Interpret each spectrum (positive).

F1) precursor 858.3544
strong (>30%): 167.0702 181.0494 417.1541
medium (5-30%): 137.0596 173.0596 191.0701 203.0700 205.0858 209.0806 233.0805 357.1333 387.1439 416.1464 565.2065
Assigned ions: 417.1541 C22H25O8+, 167.0702 C9H11O3+. [M+NH4]+ of C43H52O17; a weak lead is COc1cc(C(O)C(CO)Oc2c(OC)cc(C(O)C(CO)Oc3c(OC)cc(C4OCC5C(c6cc(OC)c(O)c(OC)c6)OCC45)cc3OC)cc2OC)ccc1O or something close to it. Likely class: Furanoid lignans. (p = 0.51). Observed at 176 s.
Structure candidates for C43H52O17 [M+NH4]+, most likely first: COc1cc(C(O)C(CO)Oc2c(OC)cc(C(O)C(CO)Oc3c(OC)cc(C4OCC5C(c6cc(OC)c(O)c(OC)c6)OCC45)cc3OC)cc2OC)ccc1O, p=0.13 | 5'-Methoxyhedyotisol A, COc1cc(C(O)C(CO)Oc2c(OC)cc(C3OCC4C(c5cc(OC)c(OC(CO)C(O)c6cc(OC)c(O)c(OC)c6)c(OC)c5)OCC34)cc2OC)ccc1O, p=0.08 | COc1ccc(C(O)C(CO)Oc2c(OC)cc(C3OCC4C(c5cc(OC)c(OC(CO)C(O)c6cc(OC)c(O)c(OC)c6)c(OC)c5)OCC34)cc2OC)cc1O, p=0.05 | none of these, p=0.74

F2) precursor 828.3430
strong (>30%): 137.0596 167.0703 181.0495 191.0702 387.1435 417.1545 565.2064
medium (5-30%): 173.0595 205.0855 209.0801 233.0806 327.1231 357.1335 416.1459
Fragment formulas: 565.2064 C31H33O10+, 417.1545 C22H25O8+, 181.0495 C9H9O4+, 167.0703 C9H11O3+. [M+NH4]+ of C42H50O16; a weak lead is COc1cc(C(O)C(CO)Oc2c(OC)cc(C3OCC4C(c5cc(OC)c(OC(CO)C(O)c6ccc(O)c(OC)c6)c(OC)c5)OCC34)cc2OC)ccc1O or something close to it. (p = 0.52). Observed at 179 s.
Structure candidates for C42H50O16 [M+NH4]+, most likely first: COc1cc(C(O)C(CO)Oc2ccc(C(O)C(CO)Oc3c(OC)cc(C4OCC5C(c6cc(OC)c(O)c(OC)c6)OCC45)cc3OC)cc2OC)ccc1O, p=0.20 | COc1cc(C(O)C(CO)Oc2c(OC)cc(C3OCC4C(c5cc(OC)c(OC(CO)C(O)c6ccc(O)c(OC)c6)c(OC)c5)OCC34)cc2OC)ccc1O, p=0.07 | Phyllostadimer A, COc1cc(C(O)C2COC(c3cc(OC)c(O)c(OC)c3)C(C3COC(C(O)c4ccc(O)c(OC)c4)COC3c3cc(OC)c(O)c(OC)c3)CO2)ccc1O, p=0.03 | none of these, p=0.70

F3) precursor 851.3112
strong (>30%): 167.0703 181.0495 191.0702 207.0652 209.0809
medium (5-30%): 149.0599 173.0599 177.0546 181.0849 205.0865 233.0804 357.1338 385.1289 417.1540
Ion formula probably C44H51O17+. Another ion of the same compound would help confirm this. (p = 0.87). Observed at 180 s.

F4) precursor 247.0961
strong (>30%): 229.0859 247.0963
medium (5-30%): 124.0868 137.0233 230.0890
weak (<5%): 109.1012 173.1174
Fragments: 229.0859 C14H13O3+, 137.0233 C7H5O3+. Tentatively Marmesin, CC(C)(O)C1Cc2cc3ccc(=O)oc3cc2O1 (C14H14O4, [M+H]+). Likely class: Coumarins and derivatives. (p = 0.55). Observed at 188 s.
Structure candidates for C14H14O4 [M+H]+, most likely first: Marmesin, CC(C)(O)C1Cc2cc3ccc(=O)oc3cc2O1, p=0.55 | Aegelinol, CC1(C)Oc2cc3oc(=O)ccc3cc2CC1O, p=0.07 | CC1(C)Oc2ccc3oc(=O)ccc3c2CC1O, p=0.03 | none of these, p=0.35

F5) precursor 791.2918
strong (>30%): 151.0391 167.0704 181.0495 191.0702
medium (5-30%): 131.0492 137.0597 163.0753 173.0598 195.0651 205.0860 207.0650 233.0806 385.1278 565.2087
Ion formula probably C42H47O15+. (p = 0.83). Observed at 182 s.

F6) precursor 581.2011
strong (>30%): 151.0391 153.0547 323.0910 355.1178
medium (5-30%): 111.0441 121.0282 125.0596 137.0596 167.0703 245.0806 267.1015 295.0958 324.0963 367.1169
Peaks explained: 355.1178 C20H19O6+, 323.0910 C19H15O5+, 153.0547 C8H9O3+. Ion formula probably C31H33O11+. (p = 0.79). Observed at 180 s.

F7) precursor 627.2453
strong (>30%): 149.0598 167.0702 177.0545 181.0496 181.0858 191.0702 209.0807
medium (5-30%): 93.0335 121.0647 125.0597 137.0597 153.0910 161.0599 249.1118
Fragment formulas: 209.0807 C11H13O4+, 191.0702 C11H11O3+, 181.0496 C9H9O4+, 177.0545 C10H9O3+, 167.0702 C9H11O3+, 149.0598 C9H9O2+. Ion formula probably C33H39O12+. (p = 0.59). Observed at 172 s.

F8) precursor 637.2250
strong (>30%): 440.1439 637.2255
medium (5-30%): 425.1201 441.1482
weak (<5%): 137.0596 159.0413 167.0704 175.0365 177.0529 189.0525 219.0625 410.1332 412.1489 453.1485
[M+Na]+ of C32H38O12; a weak lead is COc1ccc(C(O)C(CO)Oc2c(OC)cc(C3OCC4C(c5cc(OC)c(O)c(OC)c5)OCC34)cc2OC)cc1O or something close to it. Likely class: Furanoid lignans. (p = 0.52). Observed at 169 s.
Structure candidates for C32H38O12 [M+Na]+, most likely first: buddlenol C, COc1cc(C(O)C(CO)Oc2c(OC)cc(C3OCC4C(c5cc(OC)c(O)c(OC)c5)OCC34)cc2OC)ccc1O, p=0.30 | COc1cc(C(O)C(OC)Oc2c(OC)cc(C3OCC4C(c5cc(OC)c(O)c(OC)c5)OCC34)cc2OC)ccc1O, p=0.11 | COc1cc(C2OCC3C(c4cc(OC)c(OC(CO)C(O)c5cccc(O)c5OC)c(OC)c4)OCC23)cc(OC)c1O, p=0.07 | COc1ccc(C(O)C(CO)Oc2c(OC)cc(C3OCC4C(c5cc(OC)c(O)c(OC)c5)OCC34)cc2OC)cc1O, p=0.07 | COc1cc(C(O)C(CO)Oc2c(OC)cc(C3OC(c4cc(OC)c(O)c(OC)c4)C4COCC34)cc2OC)ccc1O, p=0.03 | none of these, p=0.42

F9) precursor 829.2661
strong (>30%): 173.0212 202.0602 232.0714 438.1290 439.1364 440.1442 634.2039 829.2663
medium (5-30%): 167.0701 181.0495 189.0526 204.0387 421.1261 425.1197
Not annotated. Observed at 190 s.

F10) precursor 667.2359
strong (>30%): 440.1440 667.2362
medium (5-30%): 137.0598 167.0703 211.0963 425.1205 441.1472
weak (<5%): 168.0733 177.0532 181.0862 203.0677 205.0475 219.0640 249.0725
Assigned ions: 211.0963 C11H15O4+, 205.0475 C9H10NaO4+, 203.0677 C10H12NaO3+, 181.0862 C10H13O3+, 167.0703 C9H11O3+, 137.0598 C8H9O2+. [M+Na]+ of C33H40O13; a weak lead is COc1cc(C(O)C(CO)Oc2c(OC)cc(C3OCC4C(c5cc(OC)c(O)c(OC)c5)OCC34)cc2OC)cc(OC)c1O or something close to it. Likely class: Furanoid lignans. (p = 0.52). Observed at 167 s.
Structure candidates for C33H40O13 [M+Na]+, most likely first: COc1cc(C(O)C(CO)Oc2c(OC)cc(C3OCC4C(c5cc(OC)c(O)c(OC)c5)OCC34)cc2OC)cc(OC)c1O, p=0.32 | COc1cc(C2OCC3C(c4cc(OC)c(OC(CO)C(O)c5ccc(OC)c(O)c5OC)c(OC)c4)OCC23)cc(OC)c1O, p=0.21 | none of these, p=0.47

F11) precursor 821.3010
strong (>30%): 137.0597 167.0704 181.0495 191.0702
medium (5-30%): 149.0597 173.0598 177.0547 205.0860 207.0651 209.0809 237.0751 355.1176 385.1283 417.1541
Ion formula probably C43H49O16+. (p = 0.78). Observed at 181 s.

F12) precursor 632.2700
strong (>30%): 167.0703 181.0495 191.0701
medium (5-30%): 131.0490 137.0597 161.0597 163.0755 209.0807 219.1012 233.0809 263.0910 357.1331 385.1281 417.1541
Main product ions: 385.1281 C21H21O7+, 263.0910 C14H15O5+, 209.0807 C11H13O4+, 191.0701 C11H11O3+, 181.0495 C9H9O4+, 167.0703 C9H11O3+. [M+NH4]+ of C32H38O12; a weak lead is buddlenol C, COc1cc(C(O)C(CO)Oc2c(OC)cc(C3OCC4C(c5cc(OC)c(O)c(OC)c5)OCC34)cc2OC)ccc1O or something close to it. Likely class: Furanoid lignans. (p = 0.52). Observed at 169 s.

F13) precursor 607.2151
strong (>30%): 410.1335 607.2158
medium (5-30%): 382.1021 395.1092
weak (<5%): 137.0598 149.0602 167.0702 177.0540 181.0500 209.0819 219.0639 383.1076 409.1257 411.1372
Fragments: 395.1092 C20H20NaO7+, 137.0598 C8H9O2+. Likely formula C31H36O11 ([M+Na]+, ion C31H36NaO11+). (p = 0.90). Observed at 171 s.
Structure candidates for C31H36O11 [M+Na]+, most likely first: buddlenol B, COc1cc(C(O)C(CO)Oc2c(OC)cc(C3Oc4c(OC)cc(C=CCO)cc4C3CO)cc2OC)ccc1O, p=0.25 | Hedyotol C, COc1cc(C(O)C(CO)Oc2c(OC)cc(C3OCC4C(c5ccc(O)c(OC)c5)OCC34)cc2OC)ccc1O, p=0.23 | none of these, p=0.52

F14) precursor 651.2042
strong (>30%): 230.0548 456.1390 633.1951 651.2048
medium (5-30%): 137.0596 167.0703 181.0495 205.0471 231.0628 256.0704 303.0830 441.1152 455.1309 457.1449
Ion formula probably C32H36NaO13+. (p = 0.83). Observed at 164 s.

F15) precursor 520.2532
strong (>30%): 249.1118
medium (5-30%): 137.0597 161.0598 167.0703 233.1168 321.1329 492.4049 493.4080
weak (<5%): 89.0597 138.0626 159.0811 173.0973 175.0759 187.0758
Tentative formulas, best first: C27H38NO9+ 0.15. Observed at 183 s.

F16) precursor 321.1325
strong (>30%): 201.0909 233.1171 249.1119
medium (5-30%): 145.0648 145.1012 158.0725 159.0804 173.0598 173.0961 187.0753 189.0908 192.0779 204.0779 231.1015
Likely calcium adduct ion: CaC11H25N2O6+. (p = 0.53). Observed at 183 s.

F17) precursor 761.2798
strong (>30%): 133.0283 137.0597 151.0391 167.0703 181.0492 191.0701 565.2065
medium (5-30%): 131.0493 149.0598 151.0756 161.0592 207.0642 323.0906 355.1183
Ion formula probably C41H45O14+. (p = 0.61). Observed at 182 s.

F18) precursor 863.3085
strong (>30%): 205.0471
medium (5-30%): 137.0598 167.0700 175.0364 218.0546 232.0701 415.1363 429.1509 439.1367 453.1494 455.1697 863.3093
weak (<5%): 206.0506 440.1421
Ion formula probably C43H52NaO17+. (p = 0.66). Observed at 174 s.
Structure candidates for C43H52O17 [M+Na]+, most likely first: COc1cc(C(O)C(CO)Oc2c(OC)cc(C(O)C(CO)Oc3c(OC)cc(C4OCC5C(c6cc(OC)c(O)c(OC)c6)OCC45)cc3OC)cc2OC)ccc1O, p=0.30 | 5'-Methoxyhedyotisol A, COc1cc(C(O)C(CO)Oc2c(OC)cc(C3OCC4C(c5cc(OC)c(OC(CO)C(O)c6cc(OC)c(O)c(OC)c6)c(OC)c5)OCC34)cc2OC)ccc1O, p=0.23 | COc1ccc(C(O)C(CO)Oc2c(OC)cc(C3OCC4C(c5cc(OC)c(OC(CO)C(O)c6cc(OC)c(O)c(OC)c6)c(OC)c5)OCC34)cc2OC)cc1O, p=0.04 | none of these, p=0.43

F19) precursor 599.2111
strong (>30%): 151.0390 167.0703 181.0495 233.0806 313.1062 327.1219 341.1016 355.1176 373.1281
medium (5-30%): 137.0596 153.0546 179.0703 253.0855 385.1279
Ion formula probably C31H35O12+. (p = 0.78). Observed at 167 s.

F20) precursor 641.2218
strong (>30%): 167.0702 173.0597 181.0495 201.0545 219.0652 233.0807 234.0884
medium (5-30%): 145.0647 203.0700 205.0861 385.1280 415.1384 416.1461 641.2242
Likely formula C33H36O13 ([M+H]+, ion C33H37O13+). Likely class: Furanoid lignans. (p = 0.78). Observed at 163 s.

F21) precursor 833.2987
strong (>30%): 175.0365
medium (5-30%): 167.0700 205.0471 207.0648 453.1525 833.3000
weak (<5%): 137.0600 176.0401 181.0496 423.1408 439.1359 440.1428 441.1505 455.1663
Likely formula C42H50O16 ([M+Na]+, ion C42H50NaO16+). (p = 0.82). Observed at 174 s.
Structure candidates for C42H50O16 [M+Na]+, most likely first: COc1cc(C(O)C(CO)Oc2c(OC)cc(C3OCC4C(c5cc(OC)c(OC(CO)C(O)c6ccc(O)c(OC)c6)c(OC)c5)OCC34)cc2OC)ccc1O, p=0.22 | COc1cc(C(O)C(CO)Oc2ccc(C(O)C(CO)Oc3c(OC)cc(C4OCC5C(c6cc(OC)c(O)c(OC)c6)OCC45)cc3OC)cc2OC)ccc1O, p=0.06 | COc1cc(C(O)C(CO)Oc2c(OC)cc(C(O)C(CO)Oc3c(OC)cc(C4Oc5c(OC)cc(C=CCO)cc5C4CO)cc3OC)cc2OC)ccc1O, p=0.05 | COc1cc(C(O)C(CO)Oc2c(OC)cc(C3OCC4C(c5cc(OC)c(OC(CO)C(O)c6cccc(O)c6OC)c(OC)c5)OCC34)cc2OC)ccc1O, p=0.04 | none of these, p=0.63

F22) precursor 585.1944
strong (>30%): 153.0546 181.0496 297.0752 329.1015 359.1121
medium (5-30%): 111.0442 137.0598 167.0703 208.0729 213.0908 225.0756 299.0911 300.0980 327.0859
Tentative formulas, best first: C30H33O12+ 0.27; C28H34NaO12+ 0.11. Observed at 172 s.

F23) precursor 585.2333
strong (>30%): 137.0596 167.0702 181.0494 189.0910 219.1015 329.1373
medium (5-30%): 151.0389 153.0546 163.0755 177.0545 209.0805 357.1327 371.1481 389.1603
Likely formula C31H36O11 ([M+H]+, ion C31H37O11+). (p = 0.83). Observed at 169 s.

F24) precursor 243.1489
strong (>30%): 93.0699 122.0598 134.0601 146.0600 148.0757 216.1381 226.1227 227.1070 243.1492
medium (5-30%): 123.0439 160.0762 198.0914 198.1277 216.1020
Assigned ions: 226.1227 C15H16NO+, 146.0600 C9H8NO+. Tentatively Huperzine A, CC=C1C2C=C(C)CC1(N)c1ccc(O)nc1C2 (C15H18N2O, [M+H]+). (p = 0.63). Observed at 167 s.
Structure candidates for C15H18N2O [M+H]+, most likely first: Huperzine A, CC=C1C2C=C(C)CC1(N)c1ccc(O)nc1C2, p=0.63 | none of these, p=0.37

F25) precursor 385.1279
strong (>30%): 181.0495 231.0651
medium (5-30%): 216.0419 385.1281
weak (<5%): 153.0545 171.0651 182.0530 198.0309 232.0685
Likely formula C21H20O7 ([M+H]+, ion C21H21O7+). (p = 0.84). Observed at 189 s.

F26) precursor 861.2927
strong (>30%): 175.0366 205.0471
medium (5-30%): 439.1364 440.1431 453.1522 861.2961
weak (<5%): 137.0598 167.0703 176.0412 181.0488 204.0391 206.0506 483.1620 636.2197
Ion formula probably C43H50NaO17+. (p = 0.66). Observed at 180 s.

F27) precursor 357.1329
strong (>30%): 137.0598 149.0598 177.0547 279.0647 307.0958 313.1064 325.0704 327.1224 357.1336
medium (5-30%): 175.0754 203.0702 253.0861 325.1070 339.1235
Assigned ions: 313.1064 C18H17O5+, 279.0647 C17H11O4+, 137.0598 C8H9O2+. The ion is C20H21O6+. (p = 0.99). Observed at 165 s.
Structure candidates, most likely first: Balanophonin, COc1cc(C2Oc3c(OC)cc(C=CC=O)cc3C2CO)ccc1O as [M+H]+, p=0.21 | COc1cc(C2Oc3cc(C=CCO)cc(OC)c3OC2CO)ccc1O as [M+H-H2O]+, p=0.09 | COc1cc(C2Oc3c(OC)cc(C(=O)CCO)cc3C2CO)ccc1O as [M+H-H2O]+, p=0.06 | Erythro-Guaiacylglycerol-beta-coniferyl aldehyde ether, COc1cc(C(O)C(CO)Oc2ccc(C=CC=O)cc2OC)ccc1O as [M+H-H2O]+, p=0.04 | none of these, p=0.60

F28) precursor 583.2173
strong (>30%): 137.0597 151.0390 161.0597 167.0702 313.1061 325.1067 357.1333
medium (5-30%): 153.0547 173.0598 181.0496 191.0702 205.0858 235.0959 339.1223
Ion formula probably C31H35O11+. Another ion of the same compound would help confirm this. (p = 0.89). Observed at 174 s.

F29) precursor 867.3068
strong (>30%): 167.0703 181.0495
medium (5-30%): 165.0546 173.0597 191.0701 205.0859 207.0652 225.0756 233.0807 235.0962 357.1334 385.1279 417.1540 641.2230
Likely formula C44H50O18 ([M+H]+, ion C44H51O18+). (p = 0.84). Observed at 187 s.
Structure candidates for C44H50O18 [M+H]+, most likely first: COc1cc(C(=O)C(CO)Oc2c(OC)cc(C3OCC4C(c5cc(OC)c(OC(CO)C(=O)c6cc(OC)c(O)c(OC)c6)c(OC)c5)OCC34)cc2OC)cc(OC)c1O (in silico), p=0.13 | none of these, p=0.87

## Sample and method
Source given for the study: environmental samples
Acquired on: Q Exactive
Preparation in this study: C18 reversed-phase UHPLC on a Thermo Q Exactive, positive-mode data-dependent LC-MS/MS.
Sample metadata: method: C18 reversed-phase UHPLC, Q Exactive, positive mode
Study: EMP 500 Metabolomics
